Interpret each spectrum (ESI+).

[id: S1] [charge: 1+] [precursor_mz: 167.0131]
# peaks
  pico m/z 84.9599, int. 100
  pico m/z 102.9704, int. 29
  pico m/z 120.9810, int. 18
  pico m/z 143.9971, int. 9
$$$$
Reads as inorganic or metal-containing ion. Confidence 0.80. Retention time: 3.0 min.

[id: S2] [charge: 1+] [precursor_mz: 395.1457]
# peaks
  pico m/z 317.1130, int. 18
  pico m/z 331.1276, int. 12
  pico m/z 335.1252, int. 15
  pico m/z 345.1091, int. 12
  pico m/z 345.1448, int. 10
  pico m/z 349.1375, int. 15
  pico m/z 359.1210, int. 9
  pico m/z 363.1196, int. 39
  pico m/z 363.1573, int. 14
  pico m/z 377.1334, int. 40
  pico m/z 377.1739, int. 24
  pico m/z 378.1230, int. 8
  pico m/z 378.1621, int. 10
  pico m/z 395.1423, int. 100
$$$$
Losses from the precursor: CH4O to 363.1196, C2H4O2 to 335.1252. Retention time: 3.1 min.

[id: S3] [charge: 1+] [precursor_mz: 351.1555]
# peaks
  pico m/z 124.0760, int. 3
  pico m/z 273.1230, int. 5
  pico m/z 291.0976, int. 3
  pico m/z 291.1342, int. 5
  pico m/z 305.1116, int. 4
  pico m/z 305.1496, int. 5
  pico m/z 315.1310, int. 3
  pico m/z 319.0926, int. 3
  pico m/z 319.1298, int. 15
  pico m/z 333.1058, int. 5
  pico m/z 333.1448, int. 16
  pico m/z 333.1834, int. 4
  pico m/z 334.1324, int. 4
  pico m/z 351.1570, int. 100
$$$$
Losses from the precursor: H2O to 333.1448, CH4O to 319.1298, CH2O2 to 305.1496, C2H4O2 to 291.1342. Fragments: 333.1448 C17H21N2O5+, 319.1298 C16H19N2O5+, 305.1496 C16H21N2O4+, 291.1342 C15H19N2O4+. Ion formula probably C17H23N2O6+. Confidence 0.75. Retention time: 3.0 min.

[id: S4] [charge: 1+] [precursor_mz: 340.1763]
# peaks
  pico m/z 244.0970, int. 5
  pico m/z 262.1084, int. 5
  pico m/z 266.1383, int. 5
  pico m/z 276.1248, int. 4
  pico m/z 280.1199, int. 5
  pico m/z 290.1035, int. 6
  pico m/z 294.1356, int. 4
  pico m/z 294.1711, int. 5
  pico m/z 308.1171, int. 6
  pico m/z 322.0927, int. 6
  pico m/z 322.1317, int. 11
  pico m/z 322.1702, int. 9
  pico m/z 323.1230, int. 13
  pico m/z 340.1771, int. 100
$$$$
Losses from the precursor: CH2O2 to 294.1711, C2H6O to 294.1356. Ion formula probably C17H26NO6+. Another ion of the same compound would help confirm this. Retention time: 3.1 min.

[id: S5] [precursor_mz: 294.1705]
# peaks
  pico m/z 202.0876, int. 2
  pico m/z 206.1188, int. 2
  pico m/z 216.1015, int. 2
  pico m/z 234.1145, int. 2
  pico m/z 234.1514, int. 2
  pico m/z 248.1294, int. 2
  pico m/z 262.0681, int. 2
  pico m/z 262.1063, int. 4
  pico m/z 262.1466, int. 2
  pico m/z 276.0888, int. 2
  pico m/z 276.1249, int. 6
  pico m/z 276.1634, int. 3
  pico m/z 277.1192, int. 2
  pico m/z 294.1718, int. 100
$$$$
Losses from the precursor: C2H6O to 248.1294. Assigned ions: 248.1294 C14H18NO3+, 216.1015 C13H14NO2+. Ion formula probably C16H24NO4+. Retention time: 3.0 min.

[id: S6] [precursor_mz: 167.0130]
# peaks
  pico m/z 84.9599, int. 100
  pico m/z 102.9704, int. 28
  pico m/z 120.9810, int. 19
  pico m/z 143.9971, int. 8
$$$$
Reads as inorganic or metal-containing ion. Confidence 0.80. Retention time: 3.1 min.

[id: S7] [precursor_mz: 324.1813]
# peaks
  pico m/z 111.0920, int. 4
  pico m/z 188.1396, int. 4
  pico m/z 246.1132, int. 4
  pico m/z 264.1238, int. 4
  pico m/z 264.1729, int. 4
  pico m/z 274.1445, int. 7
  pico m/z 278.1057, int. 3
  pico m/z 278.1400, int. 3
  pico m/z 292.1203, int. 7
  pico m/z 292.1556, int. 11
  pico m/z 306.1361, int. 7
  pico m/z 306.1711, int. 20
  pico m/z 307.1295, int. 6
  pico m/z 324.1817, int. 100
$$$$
Losses from the precursor: H2O to 306.1711, CH4O to 292.1556, C2H6O to 278.1400. Ion formula probably C17H26NO5+. Confidence 0.90. Retention time: 3.0 min.

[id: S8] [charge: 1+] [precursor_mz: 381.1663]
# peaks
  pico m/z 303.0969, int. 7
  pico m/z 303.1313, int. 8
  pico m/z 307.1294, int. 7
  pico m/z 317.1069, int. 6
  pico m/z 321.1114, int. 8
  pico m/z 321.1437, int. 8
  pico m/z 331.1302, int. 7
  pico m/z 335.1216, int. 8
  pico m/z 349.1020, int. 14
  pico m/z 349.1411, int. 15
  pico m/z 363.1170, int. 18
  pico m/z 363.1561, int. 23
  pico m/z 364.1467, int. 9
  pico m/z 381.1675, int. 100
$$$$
Losses from the precursor: H2O to 363.1561, CH4O to 349.1411. Retention time: 3.0 min.

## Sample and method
Source given for the study: environmental samples
Instrument: Q Exactive
Study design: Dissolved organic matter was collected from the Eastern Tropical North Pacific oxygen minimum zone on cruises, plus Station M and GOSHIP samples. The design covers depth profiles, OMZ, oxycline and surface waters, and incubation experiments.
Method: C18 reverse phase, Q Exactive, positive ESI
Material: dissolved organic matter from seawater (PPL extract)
Extract: solid phase extraction (PPL), methanol
Setting: Station M
Data set: Lab ETNP 2017 and 2018
Keywords: DOM, marine metabolomes
